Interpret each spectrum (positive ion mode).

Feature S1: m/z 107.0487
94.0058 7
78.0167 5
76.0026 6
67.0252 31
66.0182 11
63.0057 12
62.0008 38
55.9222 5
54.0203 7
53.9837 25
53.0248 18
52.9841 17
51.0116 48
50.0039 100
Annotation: Ion formula C7H7O+; adduct and structure open. A better scan would help confirm this. Some main peaks are unassigned, so the spectrum may be mixed. tR 51 s.

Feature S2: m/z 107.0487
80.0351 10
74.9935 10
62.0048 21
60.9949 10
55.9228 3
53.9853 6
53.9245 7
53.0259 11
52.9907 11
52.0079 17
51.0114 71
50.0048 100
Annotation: Tentative composition C7H7O+. A better scan would help confirm this. Some main peaks are unassigned, so the spectrum may be mixed. tR 49 s.

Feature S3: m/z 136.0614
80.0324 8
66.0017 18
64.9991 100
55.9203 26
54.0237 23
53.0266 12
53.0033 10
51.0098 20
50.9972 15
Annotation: Ion formula C5H6N5+; adduct and structure open. A better scan would help confirm this. Some main peaks are unassigned, so the spectrum may be mixed. tR 48 s.

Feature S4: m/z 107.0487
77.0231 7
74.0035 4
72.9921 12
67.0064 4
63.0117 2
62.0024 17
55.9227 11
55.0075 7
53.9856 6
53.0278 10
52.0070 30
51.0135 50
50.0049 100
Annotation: Tentative composition C7H7O+. A better scan would help confirm this. Some main peaks are unassigned, so the spectrum may be mixed. tR 51 s.

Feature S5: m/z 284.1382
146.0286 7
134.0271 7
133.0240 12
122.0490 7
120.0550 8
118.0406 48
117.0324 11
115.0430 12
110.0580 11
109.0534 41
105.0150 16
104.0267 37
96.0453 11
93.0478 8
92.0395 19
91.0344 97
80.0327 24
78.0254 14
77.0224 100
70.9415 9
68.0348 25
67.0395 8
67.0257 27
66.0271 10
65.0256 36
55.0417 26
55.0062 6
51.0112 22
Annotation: Likely formula C16H17N3O2 ([M+H]+, ion C16H18N3O2+). A better scan would help confirm this. Estimated probability 0.75. tR 48 s.

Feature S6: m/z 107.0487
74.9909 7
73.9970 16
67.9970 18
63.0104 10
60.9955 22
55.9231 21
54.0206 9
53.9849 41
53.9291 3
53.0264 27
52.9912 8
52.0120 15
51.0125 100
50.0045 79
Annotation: Tentative composition C7H7O+. A better scan would help confirm this. Some main peaks are unassigned, so the spectrum may be mixed. tR 49 s.

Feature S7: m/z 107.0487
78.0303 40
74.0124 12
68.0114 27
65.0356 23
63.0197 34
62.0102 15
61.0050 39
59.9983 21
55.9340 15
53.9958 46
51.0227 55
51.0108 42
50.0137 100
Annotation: Tentative composition C7H7O+. Some main peaks are unassigned, so the spectrum may be mixed. tR 52 s.

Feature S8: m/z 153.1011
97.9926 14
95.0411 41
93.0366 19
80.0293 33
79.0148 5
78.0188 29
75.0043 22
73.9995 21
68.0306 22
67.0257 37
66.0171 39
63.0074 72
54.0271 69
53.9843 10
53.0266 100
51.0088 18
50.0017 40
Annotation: Tentative composition C8H13N2O+. This ion alone may not settle the call. Some main peaks are unassigned, so the spectrum may be mixed. tR 55 s.

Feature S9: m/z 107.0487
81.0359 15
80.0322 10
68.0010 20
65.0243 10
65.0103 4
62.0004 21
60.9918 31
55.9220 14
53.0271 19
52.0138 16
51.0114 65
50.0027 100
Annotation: Tentative composition C7H7O+. Some main peaks are unassigned, so the spectrum may be mixed. tR 55 s.

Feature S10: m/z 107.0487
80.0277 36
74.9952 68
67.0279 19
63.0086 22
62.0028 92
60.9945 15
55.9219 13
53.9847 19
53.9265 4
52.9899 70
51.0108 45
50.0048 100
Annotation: Tentative composition C7H7O+. A better scan would help confirm this. Some main peaks are unassigned, so the spectrum may be mixed. tR 50 s.

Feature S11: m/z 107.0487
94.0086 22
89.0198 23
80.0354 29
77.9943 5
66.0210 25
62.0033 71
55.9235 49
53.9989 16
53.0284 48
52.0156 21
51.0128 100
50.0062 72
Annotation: Tentative composition C7H7O+. A better scan would help confirm this. Some main peaks are unassigned, so the spectrum may be mixed. tR 54 s.

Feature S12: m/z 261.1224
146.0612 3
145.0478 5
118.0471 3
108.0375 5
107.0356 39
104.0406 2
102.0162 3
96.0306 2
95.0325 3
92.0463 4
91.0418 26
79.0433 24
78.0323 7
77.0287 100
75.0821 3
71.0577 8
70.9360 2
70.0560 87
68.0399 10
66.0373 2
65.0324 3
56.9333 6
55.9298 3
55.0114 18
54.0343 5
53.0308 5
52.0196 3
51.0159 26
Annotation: Ion formula C14H17N2O3+; adduct and structure open. A better scan would help confirm this. Some main peaks are unassigned, so the spectrum may be mixed. tR 56 s.

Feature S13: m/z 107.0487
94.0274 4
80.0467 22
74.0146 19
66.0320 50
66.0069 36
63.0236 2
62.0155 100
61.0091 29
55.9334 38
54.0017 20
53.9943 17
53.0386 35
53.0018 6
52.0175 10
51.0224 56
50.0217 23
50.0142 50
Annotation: Ion formula C7H7O+; adduct and structure open. A better scan would help confirm this. Estimated probability 0.97. tR 53 s.

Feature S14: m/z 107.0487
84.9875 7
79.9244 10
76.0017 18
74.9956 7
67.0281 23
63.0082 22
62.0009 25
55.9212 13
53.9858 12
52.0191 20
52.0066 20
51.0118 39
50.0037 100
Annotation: Tentative composition C7H7O+. A better scan would help confirm this. Some main peaks are unassigned, so the spectrum may be mixed. tR 50 s.

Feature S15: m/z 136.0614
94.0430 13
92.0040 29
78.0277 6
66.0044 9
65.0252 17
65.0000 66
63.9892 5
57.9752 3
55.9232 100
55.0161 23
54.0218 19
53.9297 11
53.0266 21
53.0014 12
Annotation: Tentative composition C5H6N5+. Some main peaks are unassigned, so the spectrum may be mixed. tR 49 s.

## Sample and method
Sample origin: Antarctic bacteria
Acquired on: Agilent QTOF
Study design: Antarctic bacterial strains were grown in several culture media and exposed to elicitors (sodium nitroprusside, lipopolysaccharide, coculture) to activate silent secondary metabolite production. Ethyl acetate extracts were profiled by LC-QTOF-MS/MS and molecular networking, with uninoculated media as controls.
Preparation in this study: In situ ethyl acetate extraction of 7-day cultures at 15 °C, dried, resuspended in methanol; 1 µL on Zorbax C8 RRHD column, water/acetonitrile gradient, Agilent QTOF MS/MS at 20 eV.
Medium: M2
Project: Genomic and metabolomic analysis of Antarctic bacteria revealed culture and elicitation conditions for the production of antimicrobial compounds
Tags: Metabolome, Antarctic, Bacteria
